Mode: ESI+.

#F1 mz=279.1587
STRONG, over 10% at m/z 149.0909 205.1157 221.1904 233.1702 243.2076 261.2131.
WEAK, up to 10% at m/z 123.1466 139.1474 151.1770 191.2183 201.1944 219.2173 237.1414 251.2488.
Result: Ion formula probably C16H23O4+. Much of the strong signal is not assigned to this ion. RT = 1.1 min

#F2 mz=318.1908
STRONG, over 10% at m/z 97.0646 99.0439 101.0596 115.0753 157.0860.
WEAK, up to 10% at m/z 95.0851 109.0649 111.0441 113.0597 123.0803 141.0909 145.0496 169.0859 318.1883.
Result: Likely formula C15H24O6 ([M+NH4]+, ion C15H28NO6+). RT = 1.1 min.
Peaks:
  95.0851 C7H11+
  97.0646 C6H9O+
  99.0439 C5H7O2+
  101.0596 C5H9O2+
  109.0649 C7H9O+
  111.0441 C6H7O2+
  113.0597 C6H9O2+
  115.0753 C6H11O2+
  123.0803 C8H11O+
  141.0909 C8H13O2+
  145.0496 C6H9O4+
  157.0860 C8H13O3+
  169.0859 C9H13O3+
  318.1883 precursor
Possible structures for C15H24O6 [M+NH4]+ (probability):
  11% CC=COC1C(C2COC(C)(C)O2)OC2OC(C)(C)OC21
  89% something else

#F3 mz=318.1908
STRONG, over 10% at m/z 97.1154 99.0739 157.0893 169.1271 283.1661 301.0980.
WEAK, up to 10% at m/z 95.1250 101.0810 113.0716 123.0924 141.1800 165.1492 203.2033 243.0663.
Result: Ion formula C15H28NO6+; adduct and structure open. This scan alone may not settle the call. Much of the strong signal is not assigned to this ion. RT = 1.1 min

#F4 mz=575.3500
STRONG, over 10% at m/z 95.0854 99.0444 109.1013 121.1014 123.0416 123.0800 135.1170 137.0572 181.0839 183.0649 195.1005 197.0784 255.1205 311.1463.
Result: Low-mass fragments fit 135.1170 C10H15+, 123.0800 C8H11O+, 121.1014 C9H13+, 109.1013 C8H13+, 99.0444 C5H7O2+, 95.0854 C7H11+. RT = 1.2 min

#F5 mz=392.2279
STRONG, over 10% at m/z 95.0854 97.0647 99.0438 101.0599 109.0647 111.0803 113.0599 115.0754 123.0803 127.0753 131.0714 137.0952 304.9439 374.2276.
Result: Ion formula probably C18H34NO8+. RT = 1.2 min.
Peaks:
  95.0854 C7H11+
  97.0647 C6H9O+
  99.0438 C5H7O2+
  101.0599 C5H9O2+
  109.0647 C7H9O+
  111.0803 C7H11O+
  113.0599 C6H9O2+
  115.0754 C6H11O2+
  123.0803 C8H11O+
  127.0753 C7H11O2+
  137.0952 C9H13O+

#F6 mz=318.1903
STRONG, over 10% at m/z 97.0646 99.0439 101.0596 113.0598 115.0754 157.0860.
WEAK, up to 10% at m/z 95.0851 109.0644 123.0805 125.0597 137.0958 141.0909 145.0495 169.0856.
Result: Likely formula C15H24O6 ([M+NH4]+, ion C15H28NO6+). RT = 1.3 min.
Peaks:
  95.0851 C7H11+
  97.0646 C6H9O+
  99.0439 C5H7O2+
  101.0596 C5H9O2+
  109.0644 C7H9O+
  113.0598 C6H9O2+
  115.0754 C6H11O2+
  123.0805 C8H11O+
  125.0597 C7H9O2+
  137.0958 C9H13O+
  141.0909 C8H13O2+
  145.0495 C6H9O4+
  157.0860 C8H13O3+
  169.0856 C9H13O3+
Possible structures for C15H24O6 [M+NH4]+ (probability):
  11% CC=COC1C(C2COC(C)(C)O2)OC2OC(C)(C)OC21
  89% something else

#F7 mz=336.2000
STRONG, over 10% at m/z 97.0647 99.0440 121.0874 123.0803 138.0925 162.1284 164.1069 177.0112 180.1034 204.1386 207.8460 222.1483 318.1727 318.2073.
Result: Low-mass fragments fit 164.1069 C10H14NO+, 123.0803 C8H11O+, 99.0440 C5H7O2+, 97.0647 C6H9O+. RT = 1.3 min

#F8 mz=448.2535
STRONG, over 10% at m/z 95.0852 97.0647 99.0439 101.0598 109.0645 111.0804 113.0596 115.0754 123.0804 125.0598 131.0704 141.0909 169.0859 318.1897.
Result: Ion formula probably C21H38NO9+. RT = 1.4 min.
Peaks:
  95.0852 C7H11+
  97.0647 C6H9O+
  99.0439 C5H7O2+
  101.0598 C5H9O2+
  109.0645 C7H9O+
  111.0804 C7H11O+
  113.0596 C6H9O2+
  115.0754 C6H11O2+
  123.0804 C8H11O+
  125.0598 C7H9O2+
  131.0704 C6H11O3+
  141.0909 C8H13O2+
  169.0859 C9H13O3+

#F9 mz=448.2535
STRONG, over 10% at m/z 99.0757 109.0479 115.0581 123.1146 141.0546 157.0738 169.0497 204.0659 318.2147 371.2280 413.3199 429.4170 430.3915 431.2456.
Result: Low-mass fragments fit 169.0497 C8H9O4+, 141.0546 C7H9O3+. RT = 1.4 min

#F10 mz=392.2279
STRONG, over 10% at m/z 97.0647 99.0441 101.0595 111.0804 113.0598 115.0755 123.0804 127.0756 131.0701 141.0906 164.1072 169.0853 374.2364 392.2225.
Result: Ion formula probably C18H34NO8+. RT = 1.4 min.
Peaks:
  97.0647 C6H9O+
  99.0441 C5H7O2+
  101.0595 C5H9O2+
  111.0804 C7H11O+
  113.0598 C6H9O2+
  115.0755 C6H11O2+
  123.0804 C8H11O+
  127.0756 C7H11O2+
  131.0701 C6H11O3+
  141.0906 C8H13O2+
  164.1072 C10H14NO+
  169.0853 C9H13O3+

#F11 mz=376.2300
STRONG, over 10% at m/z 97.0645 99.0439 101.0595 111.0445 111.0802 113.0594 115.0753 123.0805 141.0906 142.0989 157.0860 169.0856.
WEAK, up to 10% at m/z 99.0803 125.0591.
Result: Low-mass fragments fit 157.0860 C8H13O3+, 141.0906 C8H13O2+, 123.0805 C8H11O+, 115.0753 C6H11O2+, 113.0594 C6H9O2+, 111.0802 C7H11O+, 111.0445 C6H7O2+, 101.0595 C5H9O2+, 99.0803 C6H11O+, 99.0439 C5H7O2+, 97.0645 C6H9O+. RT = 1.4 min

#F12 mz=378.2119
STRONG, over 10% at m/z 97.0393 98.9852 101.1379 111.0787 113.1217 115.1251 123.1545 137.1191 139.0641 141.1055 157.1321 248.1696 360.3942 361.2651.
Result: Low-mass fragments fit 97.0393 C4H5N2O+. RT = 1.5 min

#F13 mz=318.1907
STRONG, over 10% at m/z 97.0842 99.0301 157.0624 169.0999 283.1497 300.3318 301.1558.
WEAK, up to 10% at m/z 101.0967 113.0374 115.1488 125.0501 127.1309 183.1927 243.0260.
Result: Ion formula C15H28NO6+; adduct and structure open. This scan alone may not settle the call. Much of the strong signal is not assigned to this ion. RT = 1.5 min

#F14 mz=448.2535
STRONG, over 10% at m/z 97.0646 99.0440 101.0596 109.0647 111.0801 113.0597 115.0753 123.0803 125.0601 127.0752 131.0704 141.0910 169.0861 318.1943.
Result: Ion formula probably C21H38NO9+. RT = 1.6 min.
Peaks:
  97.0646 C6H9O+
  99.0440 C5H7O2+
  101.0596 C5H9O2+
  109.0647 C7H9O+
  111.0801 C7H11O+
  113.0597 C6H9O2+
  115.0753 C6H11O2+
  123.0803 C8H11O+
  125.0601 C7H9O2+
  127.0752 C7H11O2+
  131.0704 C6H11O3+
  141.0910 C8H13O2+
  169.0861 C9H13O3+

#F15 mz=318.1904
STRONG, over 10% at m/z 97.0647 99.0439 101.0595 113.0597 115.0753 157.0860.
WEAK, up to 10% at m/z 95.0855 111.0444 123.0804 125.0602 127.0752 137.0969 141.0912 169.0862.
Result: Likely formula C15H24O6 ([M+NH4]+, ion C15H28NO6+). RT = 1.6 min.
Peaks:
  95.0855 C7H11+
  97.0647 C6H9O+
  99.0439 C5H7O2+
  101.0595 C5H9O2+
  111.0444 C6H7O2+
  113.0597 C6H9O2+
  115.0753 C6H11O2+
  123.0804 C8H11O+
  125.0602 C7H9O2+
  127.0752 C7H11O2+
  137.0969 C9H13O+
  141.0912 C8H13O2+
  157.0860 C8H13O3+
  169.0862 C9H13O3+
Possible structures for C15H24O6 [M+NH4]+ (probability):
  11% CC=COC1C(C2COC(C)(C)O2)OC2OC(C)(C)OC21
  89% something else

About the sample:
Sample origin: Homo sapiens
Mass spectrometer: LTQ Orbitrap Velos
Study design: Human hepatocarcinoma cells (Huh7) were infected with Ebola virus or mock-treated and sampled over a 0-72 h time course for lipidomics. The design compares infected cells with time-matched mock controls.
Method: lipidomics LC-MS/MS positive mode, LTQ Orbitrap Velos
Treatment: mock infection (no virus)
Extract: chloroform/methanol lipid phase (MPLEx)
Material: hepatocarcinoma cell line cells
Time: 24 h
Dataset: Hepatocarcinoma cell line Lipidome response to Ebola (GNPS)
